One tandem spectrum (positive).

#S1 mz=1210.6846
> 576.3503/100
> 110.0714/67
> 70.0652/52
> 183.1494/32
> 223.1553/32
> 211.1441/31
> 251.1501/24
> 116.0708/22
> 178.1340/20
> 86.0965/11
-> Small ions: 116.0708 C5H10NO2+, 110.0714 C5H8N3+, 86.0965 C5H12N+, 70.0652 C4H8N+. Retention time: 248 s.

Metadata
Organism: Pseudomonas aeruginosa
Mass spectrometer: Q Exactive
Study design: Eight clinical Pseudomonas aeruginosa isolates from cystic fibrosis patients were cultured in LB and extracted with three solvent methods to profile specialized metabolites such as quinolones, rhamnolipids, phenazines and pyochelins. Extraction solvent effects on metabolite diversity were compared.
Health: cystic fibrosis clinical isolate
Extract: methanol
Material: culture
Medium: Lysogeny Broth (LB)
Strain: isolate VVP68
Study: P aeruginosa specialized metabolome
Tags: cystic fibrosis, pseudomonas
